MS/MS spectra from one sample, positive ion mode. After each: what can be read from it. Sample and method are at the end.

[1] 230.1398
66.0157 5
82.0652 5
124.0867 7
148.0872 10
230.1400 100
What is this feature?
Ion formula probably C12H16N5+. Confidence 0.77. tR 7.6 min.
Fragment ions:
82.0652 = C5H8N+
124.0867 = C6H10N3+
148.0872 = C8H10N3+ loss of C4H6N2
230.1400 = C12H16N5+ precursor

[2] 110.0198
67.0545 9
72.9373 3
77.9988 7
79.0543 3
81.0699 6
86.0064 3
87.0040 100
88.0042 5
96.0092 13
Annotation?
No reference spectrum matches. Formula: undetermined. tR 6.9 min.

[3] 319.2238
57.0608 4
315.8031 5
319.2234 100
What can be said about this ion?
The ion is C18H32NaO3+. Another ion of the same compound would help confirm this. tR 6.7 min.

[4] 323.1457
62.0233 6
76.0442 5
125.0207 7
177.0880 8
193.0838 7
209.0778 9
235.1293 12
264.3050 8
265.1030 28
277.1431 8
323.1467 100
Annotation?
The ion is C15H24NaO6+. This scan alone may not settle the call. tR 7.6 min.

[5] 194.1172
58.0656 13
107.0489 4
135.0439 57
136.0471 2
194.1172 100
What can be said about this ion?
Tentatively (4-carboxyphenyl)methyl-trimethylazanium, C[N+](C)(C)Cc1ccc(C(=O)O)cc1 (C11H16NO2, [M]+). Confidence 0.58. tR 6.7 min.
Fragment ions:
58.0656 = C3H8N+
107.0489 = C7H7O+ loss of C4H9NO
135.0439 = C8H7O2+ loss of C3H9N
194.1172 = C11H16NO2+ precursor
Candidates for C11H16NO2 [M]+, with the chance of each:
58% (4-carboxyphenyl)methyl-trimethylazanium, C[N+](C)(C)Cc1ccc(C(=O)O)cc1
6% (3-carboxyphenyl)methyl-trimethylazanium, C[N+](C)(C)Cc1cccc(C(=O)O)c1
36% not listed

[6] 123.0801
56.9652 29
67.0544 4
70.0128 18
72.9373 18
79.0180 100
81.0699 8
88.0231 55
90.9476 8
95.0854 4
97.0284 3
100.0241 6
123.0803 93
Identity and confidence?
C8H11O+; most likely C8H10O as [M+H]+. No structure assigned. tR 6.7 min.

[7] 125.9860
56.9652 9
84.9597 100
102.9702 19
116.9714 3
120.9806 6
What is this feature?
Reads as calcium adduct ion (CaC3H4NO2+). Confidence 0.65. tR 6.9 min.

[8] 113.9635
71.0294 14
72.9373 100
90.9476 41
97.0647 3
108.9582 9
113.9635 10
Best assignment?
Reads as iron adduct ion (FeC2H4NO+). Confidence 0.97. tR 7.2 min.

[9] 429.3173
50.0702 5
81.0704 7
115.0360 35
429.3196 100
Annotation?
Tentatively Laureth-5, CCCCCCCCCCCCOCCOCCOCCOCCOCCO or a related isomer (C22H46O6, [M+Na]+). Another ion of the same compound would help confirm this. Confidence 0.62. tR 6.7 min.
Fragment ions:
81.0704 = C6H9+
115.0360 = C3H8NaO3+
429.3196 = C22H46NaO6+ precursor

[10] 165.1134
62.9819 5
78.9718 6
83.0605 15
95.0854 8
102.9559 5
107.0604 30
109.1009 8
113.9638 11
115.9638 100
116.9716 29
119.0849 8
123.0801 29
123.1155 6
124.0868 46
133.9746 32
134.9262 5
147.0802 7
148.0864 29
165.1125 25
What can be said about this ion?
Ion formula probably C8H13N4+. tR 7.7 min.

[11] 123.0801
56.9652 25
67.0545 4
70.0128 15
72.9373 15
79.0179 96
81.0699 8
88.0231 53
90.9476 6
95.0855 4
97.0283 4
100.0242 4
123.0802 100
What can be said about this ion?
C8H11O+; most likely C8H10O as [M+H]+. No structure assigned. tR 7.3 min.

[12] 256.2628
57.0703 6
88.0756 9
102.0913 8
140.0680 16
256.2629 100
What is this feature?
C16H34NO+; most likely C16H33NO as [M+H]+. No structure assigned. Class: Fatty Acyls. Confidence 0.89. tR 7.5 min.
Fragment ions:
57.0703 = C4H9+
88.0756 = C4H10NO+
102.0913 = C5H12NO+
256.2629 = C16H34NO+ precursor
Candidates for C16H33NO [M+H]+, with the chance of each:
30% Palmitamide, CCCCCCCCCCCCCCCC(N)=O
4% N-ethyltetradecanamide, CCCCCCCCCCCCCC(=O)NCC
66% not listed

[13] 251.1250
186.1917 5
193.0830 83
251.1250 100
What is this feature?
C12H20NaO4+; most likely C12H20O4 as [M+Na]+. No structure assigned. This scan alone may not settle the call. Confidence 0.91. tR 7.6 min.
Fragment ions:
193.0830 = C9H14NaO3+ loss of C3H6O
251.1250 = C12H20NaO4+ precursor

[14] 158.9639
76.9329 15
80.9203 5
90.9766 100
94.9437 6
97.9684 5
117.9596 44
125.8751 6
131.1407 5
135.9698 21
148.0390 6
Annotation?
Likely inorganic or metal-containing ion. Confidence 0.80. tR 7.1 min.

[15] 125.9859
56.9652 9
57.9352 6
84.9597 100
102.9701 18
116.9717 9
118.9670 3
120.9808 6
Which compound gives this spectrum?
Likely inorganic or metal-containing ion. Confidence 0.80. tR 7.4 min.

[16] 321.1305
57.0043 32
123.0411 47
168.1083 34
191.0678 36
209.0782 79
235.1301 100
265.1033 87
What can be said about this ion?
Ion formula probably C15H22NaO6+. Confidence 0.53. tR 7.1 min.
Fragment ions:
123.0411 = C5H8NaO2+
191.0678 = C9H12NaO3+
209.0782 = C9H14NaO4+
235.1301 = C12H20NaO3+ loss of C3H2O3

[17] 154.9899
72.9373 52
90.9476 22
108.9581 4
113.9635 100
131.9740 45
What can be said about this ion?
Likely inorganic or metal-containing ion. Confidence 0.80. tR 7.3 min.

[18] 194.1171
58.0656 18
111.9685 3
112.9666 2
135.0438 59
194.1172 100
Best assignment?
Tentatively (4-carboxyphenyl)methyl-trimethylazanium, C[N+](C)(C)Cc1ccc(C(=O)O)cc1 (C11H16NO2, [M]+). Confidence 0.58. tR 7.2 min.
Fragment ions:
58.0656 = C3H8N+
135.0438 = C8H7O2+ loss of C3H9N
194.1172 = C11H16NO2+ precursor
Candidates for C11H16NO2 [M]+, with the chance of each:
58% (4-carboxyphenyl)methyl-trimethylazanium, C[N+](C)(C)Cc1ccc(C(=O)O)cc1
6% (3-carboxyphenyl)methyl-trimethylazanium, C[N+](C)(C)Cc1cccc(C(=O)O)c1
36% not listed

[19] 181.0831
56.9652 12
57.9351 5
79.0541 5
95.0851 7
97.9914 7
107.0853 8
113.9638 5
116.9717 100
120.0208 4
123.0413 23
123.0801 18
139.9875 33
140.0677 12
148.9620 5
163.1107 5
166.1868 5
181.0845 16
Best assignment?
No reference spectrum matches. Formula: undetermined. Low-mass fragments fit 95.0851 C7H11+. tR 7.1 min.

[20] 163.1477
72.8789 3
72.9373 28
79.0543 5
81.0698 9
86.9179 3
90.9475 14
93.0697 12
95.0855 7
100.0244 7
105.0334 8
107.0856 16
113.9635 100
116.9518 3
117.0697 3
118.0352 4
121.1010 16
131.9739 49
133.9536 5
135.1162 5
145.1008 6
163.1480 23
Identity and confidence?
The ion is C12H19+. This scan alone may not settle the call. Some main peaks are unassigned, so the spectrum may be mixed. tR 6.8 min.

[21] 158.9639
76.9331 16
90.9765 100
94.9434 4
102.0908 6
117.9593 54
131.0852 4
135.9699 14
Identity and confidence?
Likely inorganic or metal-containing ion. Confidence 0.80. tR 7.6 min.

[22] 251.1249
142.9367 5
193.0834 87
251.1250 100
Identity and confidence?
The ion is C12H20NaO4+. This scan alone may not settle the call. Confidence 0.95. tR 7.1 min.
Fragment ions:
193.0834 = C9H14NaO3+ loss of C3H6O
251.1250 = C12H20NaO4+ precursor

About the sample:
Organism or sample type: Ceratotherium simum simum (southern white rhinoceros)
Mass spectrometer: Q Exactive
Study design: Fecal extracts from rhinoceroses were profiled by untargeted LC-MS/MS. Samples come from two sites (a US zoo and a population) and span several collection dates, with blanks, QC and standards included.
Sample: latitude and longitude as deposited: 32.88 N, 117.23 W; method: C18 reverse phase, positive ESI, Q Exactive; sex: female; extract: methanol-water (1:1); material: feces; health: healthy; setting: zoo
Data set: SD Zoo - Rhino fecal samples 2019
